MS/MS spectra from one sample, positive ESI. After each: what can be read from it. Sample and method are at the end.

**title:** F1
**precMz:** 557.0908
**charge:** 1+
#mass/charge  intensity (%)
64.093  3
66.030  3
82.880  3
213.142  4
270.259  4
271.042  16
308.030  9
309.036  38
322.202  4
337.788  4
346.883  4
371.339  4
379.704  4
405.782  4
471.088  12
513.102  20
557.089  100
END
Ion formula C24H22NaO14+; adduct and structure open. A better scan would help confirm this. Retention time: 5.0 min.

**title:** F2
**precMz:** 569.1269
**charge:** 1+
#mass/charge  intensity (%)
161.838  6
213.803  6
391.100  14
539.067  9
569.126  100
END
Tentative composition C26H26NaO13+. Retention time: 5.1 min.

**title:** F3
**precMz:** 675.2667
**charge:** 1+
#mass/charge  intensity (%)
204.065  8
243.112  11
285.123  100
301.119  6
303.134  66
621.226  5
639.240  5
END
Ion formula C35H39N4O10+; adduct and structure open. A better scan would help confirm this. Retention time: 5.3 min.

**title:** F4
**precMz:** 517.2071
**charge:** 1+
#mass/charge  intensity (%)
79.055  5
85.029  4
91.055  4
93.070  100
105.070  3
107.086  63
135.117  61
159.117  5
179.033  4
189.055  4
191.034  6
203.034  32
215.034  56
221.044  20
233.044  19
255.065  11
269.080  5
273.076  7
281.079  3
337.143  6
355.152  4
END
Tentative composition C27H33O10+. Confidence 0.88. Retention time: 5.7 min.
Peaks: 79.055 C6H7+ | 91.055 C7H7+ | 93.070 C7H9+ | 107.086 C8H11+ | 135.117 C10H15+ | 159.117 C12H15+ | 191.034 C10H7O4+ | 203.034 C11H7O4+ | 215.034 C12H7O4+ | 233.044 C12H9O5+ | 273.076 C15H13O5+ | 337.143 C21H21O4+

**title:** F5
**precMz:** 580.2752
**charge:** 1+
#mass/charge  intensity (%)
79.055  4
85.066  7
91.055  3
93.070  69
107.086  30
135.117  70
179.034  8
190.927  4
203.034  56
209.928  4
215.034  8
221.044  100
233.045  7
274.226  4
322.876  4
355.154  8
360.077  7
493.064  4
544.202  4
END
Ion C29H42NO11+, likely [M+NH4]+ of C29H38O11; structure open. Confidence 0.82. Retention time: 5.7 min.
Peaks: 85.066 C5H9O+ | 93.070 C7H9+ | 107.086 C8H11+ | 135.117 C10H15+ | 179.034 C9H7O4+ | 203.034 C11H7O4+ | 215.034 C12H7O4+ | 221.044 C11H9O5+ | 233.045 C12H9O5+ | 355.154 C21H23O5+

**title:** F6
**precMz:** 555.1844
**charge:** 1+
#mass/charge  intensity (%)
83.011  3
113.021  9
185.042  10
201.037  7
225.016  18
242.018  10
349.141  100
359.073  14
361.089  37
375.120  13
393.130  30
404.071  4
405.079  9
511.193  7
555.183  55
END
Ion C27H32NaO11+, likely [M+Na]+ of C27H32O11; structure open. Retention time: 5.9 min.

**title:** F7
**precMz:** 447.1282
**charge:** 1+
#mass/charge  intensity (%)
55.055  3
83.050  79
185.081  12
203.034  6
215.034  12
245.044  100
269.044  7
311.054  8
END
Tentative composition C22H23O10+. A better scan would help confirm this. Confidence 0.80. Retention time: 6.0 min.
Peaks: 83.050 C5H7O+ | 185.081 C9H13O4+ | 203.034 C11H7O4+ | 215.034 C12H7O4+ | 245.044 C13H9O5+ | 269.044 C15H9O5+

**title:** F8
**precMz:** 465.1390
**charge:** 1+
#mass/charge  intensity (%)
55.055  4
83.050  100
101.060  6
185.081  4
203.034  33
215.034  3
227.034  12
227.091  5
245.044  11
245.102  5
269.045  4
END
Tentative composition C22H25O11+. Confidence 0.89. Retention time: 6.0 min.
Peaks: 83.050 C5H7O+ | 101.060 C5H9O2+ | 185.081 C9H13O4+ | 203.034 C11H7O4+ | 227.034 C13H7O4+ | 227.091 C11H15O5+ | 245.044 C13H9O5+ | 245.102 C11H17O6+

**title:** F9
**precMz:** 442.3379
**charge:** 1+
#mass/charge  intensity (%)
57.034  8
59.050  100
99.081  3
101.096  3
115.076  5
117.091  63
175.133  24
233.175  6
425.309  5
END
[M+NH4]+ of C21H44O8, probably PPG (7), CC(O)COC(C)COC(C)COC(C)COC(C)COC(C)COC(C)CO. Confidence 0.86. Retention time: 6.2 min.
Peaks: 57.034 C3H5O+ | 59.050 C3H7O+ | 115.076 C6H11O2+ | 117.091 C6H13O2+ | 175.133 C9H19O3+ | 233.175 C12H25O4+
Structure candidates for C21H44O8 [M+NH4]+, most likely first: PPG (7), CC(O)COC(C)COC(C)COC(C)COC(C)COC(C)COC(C)CO 0.86 | CC(O)COCC(C)OCC(C)OCC(C)OCC(C)OCC(C)OCC(C)O 0.03 | not listed 0.11

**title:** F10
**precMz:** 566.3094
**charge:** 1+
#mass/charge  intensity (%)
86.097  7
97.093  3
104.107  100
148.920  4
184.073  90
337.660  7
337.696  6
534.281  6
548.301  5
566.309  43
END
Tentative composition C26H49NO10P+. Confidence 0.63. Retention time: 6.3 min.
Peaks: 86.097 C5H12N+ | 104.107 C5H14NO+ | 184.073 C5H15NO4P+ | 566.309 C26H49NO10P+ (precursor)

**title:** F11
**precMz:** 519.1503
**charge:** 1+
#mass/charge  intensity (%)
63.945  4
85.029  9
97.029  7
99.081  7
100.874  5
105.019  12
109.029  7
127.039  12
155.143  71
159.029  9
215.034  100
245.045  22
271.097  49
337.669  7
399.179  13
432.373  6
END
Ion C25H27O12+, likely [M+H]+ of C25H26O12; structure open. Confidence 0.78. Retention time: 6.4 min.
Peaks: 85.029 C4H5O2+ | 97.029 C5H5O2+ | 99.081 C6H11O+ | 105.019 C3H5O4+ | 109.029 C6H5O2+ | 127.039 C6H7O3+ | 155.143 C10H19O+ | 159.029 C6H7O5+ | 215.034 C12H7O4+ | 245.045 C13H9O5+ | 271.097 C16H15O4+
Structure candidates for C25H26O12 [M+H]+, most likely first: CC(C)=CCc1c2occc2c(OC2OC(COC(=O)CC(=O)O)C(O)C(O)C2O)c2ccc(=O)oc12 (in silico) 0.15 | not listed 0.85

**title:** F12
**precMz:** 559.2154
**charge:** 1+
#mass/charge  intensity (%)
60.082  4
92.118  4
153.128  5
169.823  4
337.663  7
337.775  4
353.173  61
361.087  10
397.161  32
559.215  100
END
Ion C27H36NaO11+, likely [M+Na]+ of C27H36O11; structure open. A better scan would help confirm this. Confidence 0.80. Retention time: 6.4 min.
Peaks: 153.128 C10H17O+ | 353.173 C20H26NaO4+ | 559.215 C27H36NaO11+ (precursor)

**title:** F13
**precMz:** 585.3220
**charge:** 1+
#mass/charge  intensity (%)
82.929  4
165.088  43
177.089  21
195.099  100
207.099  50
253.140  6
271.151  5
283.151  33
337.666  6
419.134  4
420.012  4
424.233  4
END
No confident match or formula. Retention time: 6.5 min.

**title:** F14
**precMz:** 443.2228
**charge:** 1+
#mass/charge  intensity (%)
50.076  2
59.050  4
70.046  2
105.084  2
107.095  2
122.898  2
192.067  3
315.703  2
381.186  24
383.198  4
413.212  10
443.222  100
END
Tentative composition C16H32N6NaO7+. Confidence 0.66. Retention time: 6.6 min.
Peaks: 59.050 C3H7O+ | 192.067 C10H10NO3+ | 381.186 C14H26N6NaO5+ (C2H6O2 lost) | 413.212 C15H30N6NaO6+ (CH2O lost) | 443.222 C16H32N6NaO7+ (precursor)

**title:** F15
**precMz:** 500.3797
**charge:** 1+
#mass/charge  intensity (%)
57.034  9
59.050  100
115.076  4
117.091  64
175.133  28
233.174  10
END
[M+NH4]+ of C24H50O9, probably PPG (8), CC(O)COC(C)COC(C)COC(C)COC(C)COC(C)COC(C)COC(C)CO. Confidence 0.72. Retention time: 6.6 min.
Peaks: 57.034 C3H5O+ | 59.050 C3H7O+ | 115.076 C6H11O2+ | 117.091 C6H13O2+ | 175.133 C9H19O3+ | 233.174 C12H25O4+
Structure candidates for C24H50O9 [M+NH4]+, most likely first: PPG (8), CC(O)COC(C)COC(C)COC(C)COC(C)COC(C)COC(C)COC(C)CO 0.72 | CC(O)COC(C)COC(C)COC(C)COCC(C)OCC(C)OCC(C)OCC(C)O 0.06 | not listed 0.22

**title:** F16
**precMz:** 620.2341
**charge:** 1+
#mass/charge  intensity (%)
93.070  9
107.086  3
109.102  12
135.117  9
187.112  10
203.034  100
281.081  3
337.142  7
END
By mass alone: 135.117 C10H15+, 109.102 C8H13+, 93.070 C7H9+. Retention time: 6.6 min.

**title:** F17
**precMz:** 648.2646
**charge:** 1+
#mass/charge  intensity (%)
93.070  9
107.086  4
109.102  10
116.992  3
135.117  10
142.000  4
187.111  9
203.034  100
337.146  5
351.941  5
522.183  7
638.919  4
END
By mass alone: 135.117 C10H15+, 109.102 C8H13+, 93.070 C7H9+. Retention time: 6.7 min.

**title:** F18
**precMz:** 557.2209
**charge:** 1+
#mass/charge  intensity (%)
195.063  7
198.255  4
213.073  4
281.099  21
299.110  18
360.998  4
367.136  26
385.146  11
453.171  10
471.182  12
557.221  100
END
Ion formula C24H38NaO13+; adduct and structure open. Retention time: 6.8 min.

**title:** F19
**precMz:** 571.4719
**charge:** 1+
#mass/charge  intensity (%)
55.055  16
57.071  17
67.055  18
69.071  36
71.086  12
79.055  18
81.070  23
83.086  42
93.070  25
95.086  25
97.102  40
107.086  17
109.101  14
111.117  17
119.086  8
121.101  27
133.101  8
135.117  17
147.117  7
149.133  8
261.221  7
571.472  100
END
Tentative composition C37H63O4+. Retention time: 7.4 min.
Peaks: 55.055 C4H7+ | 57.071 C4H9+ | 67.055 C5H7+ | 69.071 C5H9+ | 71.086 C5H11+ | 79.055 C6H7+ | 81.070 C6H9+ | 83.086 C6H11+ | 93.070 C7H9+ | 95.086 C7H11+ | 97.102 C7H13+ | 107.086 C8H11+ | 109.101 C8H13+ | 111.117 C8H15+ | 119.086 C9H11+ | 121.101 C9H13+ | 133.101 C10H13+ | 135.117 C10H15+ | 147.117 C11H15+ | 149.133 C11H17+ | 261.221 C18H29O+ | 571.472 C37H63O4+ (precursor)

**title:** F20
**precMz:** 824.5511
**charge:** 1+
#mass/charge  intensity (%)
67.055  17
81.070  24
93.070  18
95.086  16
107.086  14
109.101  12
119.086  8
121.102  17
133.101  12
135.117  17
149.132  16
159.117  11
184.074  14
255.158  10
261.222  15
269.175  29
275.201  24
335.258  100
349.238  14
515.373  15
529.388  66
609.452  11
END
By mass alone: 149.132 C11H17+, 135.117 C10H15+, 133.101 C10H13+, 121.102 C9H13+, 119.086 C9H11+, 109.101 C8H13+, 107.086 C8H11+, 95.086 C7H11+, 93.070 C7H9+, 81.070 C6H9+. Retention time: 7.4 min.

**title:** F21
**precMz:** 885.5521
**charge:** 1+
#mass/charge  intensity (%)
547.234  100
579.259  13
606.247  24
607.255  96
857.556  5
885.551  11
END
Tentative composition C55H73N4O6+. Retention time: 7.4 min.

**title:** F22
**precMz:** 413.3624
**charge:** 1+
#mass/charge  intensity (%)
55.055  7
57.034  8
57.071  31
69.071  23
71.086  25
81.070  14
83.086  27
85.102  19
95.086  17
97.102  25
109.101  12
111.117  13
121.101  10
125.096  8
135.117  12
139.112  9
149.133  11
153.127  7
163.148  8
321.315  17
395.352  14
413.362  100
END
Ion formula C25H49O4+; adduct and structure open. Confidence 1.00. Retention time: 7.6 min.
Peaks: 55.055 C4H7+ | 57.034 C3H5O+ | 57.071 C4H9+ | 69.071 C5H9+ | 71.086 C5H11+ | 81.070 C6H9+ | 83.086 C6H11+ | 85.102 C6H13+ | 95.086 C7H11+ | 97.102 C7H13+ | 109.101 C8H13+ | 111.117 C8H15+ | 121.101 C9H13+ | 125.096 C8H13O+ | 135.117 C10H15+ | 139.112 C9H15O+ | 149.133 C11H17+ | 153.127 C10H17O+ | 163.148 C12H19+ | 321.315 C22H41O+ (C3H8O3 lost) | 395.352 C25H47O3+ (H2O lost) | 413.362 C25H49O4+ (precursor)

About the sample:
Organism: Ficus carica
Mass spectrometer: Orbitrap Fusion
Setting: botanical garden, adult live plants
Material: leaf
Dataset: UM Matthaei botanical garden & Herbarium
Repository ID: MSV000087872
